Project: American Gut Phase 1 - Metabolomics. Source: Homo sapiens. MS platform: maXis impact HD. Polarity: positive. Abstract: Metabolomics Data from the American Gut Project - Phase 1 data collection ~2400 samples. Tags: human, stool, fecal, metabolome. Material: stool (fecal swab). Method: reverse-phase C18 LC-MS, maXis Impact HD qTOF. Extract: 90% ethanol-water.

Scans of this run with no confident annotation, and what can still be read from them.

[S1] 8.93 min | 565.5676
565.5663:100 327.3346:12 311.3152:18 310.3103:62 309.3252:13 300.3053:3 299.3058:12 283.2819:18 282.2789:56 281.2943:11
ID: Main product ions: 310.3103 C20H40NO+, 309.3252 C20H41N2+, 299.3058 C18H39N2O+, 282.2789 C18H36NO+. [M+H]+ of C36H72N2O2; probably N-[2-(hexadecanoylamino)ethyl]octadecanamide, CCCCCCCCCCCCCCCCCC(=O)NCCNC(=O)CCCCCCCCCCCCCCC or a near isomer. Likely class: Fatty Acyls.
Structure candidates for C36H72N2O2 [M+H]+, most likely first: 73% N-[2-(hexadecanoylamino)ethyl]octadecanamide, CCCCCCCCCCCCCCCCCC(=O)NCCNC(=O)CCCCCCCCCCCCCCC; 27% none of these

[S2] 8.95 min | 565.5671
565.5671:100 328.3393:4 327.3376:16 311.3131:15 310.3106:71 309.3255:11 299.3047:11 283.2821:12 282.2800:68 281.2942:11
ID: Best ion formula, uncertain: C36H73N2O2+. A better scan would help confirm this.

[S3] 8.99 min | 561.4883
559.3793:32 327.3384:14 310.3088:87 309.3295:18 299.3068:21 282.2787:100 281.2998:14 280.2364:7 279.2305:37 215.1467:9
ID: Best ion formula, uncertain: C36H65O4+. A better scan would help confirm this. Much of the strong signal is not assigned to this ion.

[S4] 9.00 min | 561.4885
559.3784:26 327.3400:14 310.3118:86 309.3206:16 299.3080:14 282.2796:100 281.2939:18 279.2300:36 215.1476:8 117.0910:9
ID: Best ion formula, uncertain: C36H65O4+. A better scan would help confirm this. Much of the strong signal is not assigned to this ion.

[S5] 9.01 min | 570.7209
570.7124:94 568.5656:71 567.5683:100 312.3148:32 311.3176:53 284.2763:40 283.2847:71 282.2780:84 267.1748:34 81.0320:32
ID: Unknown.

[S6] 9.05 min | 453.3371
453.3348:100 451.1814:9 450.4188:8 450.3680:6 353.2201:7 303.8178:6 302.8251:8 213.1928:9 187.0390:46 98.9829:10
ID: Best ion formula, uncertain: C30H45O3+. A better scan would help confirm this.

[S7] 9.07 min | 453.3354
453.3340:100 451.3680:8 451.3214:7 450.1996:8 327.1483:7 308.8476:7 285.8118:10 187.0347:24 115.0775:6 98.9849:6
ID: The ion is C30H45O3+. A better scan would help confirm this.

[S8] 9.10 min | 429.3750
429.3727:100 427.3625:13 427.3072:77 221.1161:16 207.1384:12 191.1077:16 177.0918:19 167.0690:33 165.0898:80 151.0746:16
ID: No confident match or formula.

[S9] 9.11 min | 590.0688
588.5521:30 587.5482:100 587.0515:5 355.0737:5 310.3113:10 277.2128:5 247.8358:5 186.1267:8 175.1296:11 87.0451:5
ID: Reads as inorganic or metal-containing ion.

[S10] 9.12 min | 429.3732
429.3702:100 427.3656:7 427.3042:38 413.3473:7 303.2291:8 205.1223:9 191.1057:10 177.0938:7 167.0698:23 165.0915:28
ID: The ion is C29H49O2+. A better scan would help confirm this.

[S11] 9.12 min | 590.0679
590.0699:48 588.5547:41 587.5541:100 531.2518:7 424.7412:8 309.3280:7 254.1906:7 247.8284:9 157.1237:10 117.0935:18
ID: Reads as inorganic or metal-containing ion.

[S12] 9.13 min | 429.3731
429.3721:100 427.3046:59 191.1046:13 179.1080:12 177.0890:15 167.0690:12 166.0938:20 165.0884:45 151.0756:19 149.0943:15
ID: The ion is C29H49O2+. A better scan would help confirm this.

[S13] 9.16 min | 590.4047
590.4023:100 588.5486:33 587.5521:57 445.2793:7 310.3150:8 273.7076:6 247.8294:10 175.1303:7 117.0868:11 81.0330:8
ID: Fragments with one fitting formula: 81.0330 C5H5O+.

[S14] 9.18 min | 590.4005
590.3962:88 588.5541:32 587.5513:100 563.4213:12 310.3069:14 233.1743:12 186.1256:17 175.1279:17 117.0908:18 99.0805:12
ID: Fragments with one fitting formula: 117.0908 C6H13O2+, 99.0805 C6H11O+.

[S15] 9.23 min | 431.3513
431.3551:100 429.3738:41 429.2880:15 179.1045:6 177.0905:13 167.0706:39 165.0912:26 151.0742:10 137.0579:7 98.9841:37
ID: Fragments with one fitting formula: 165.0912 C10H13O2+.
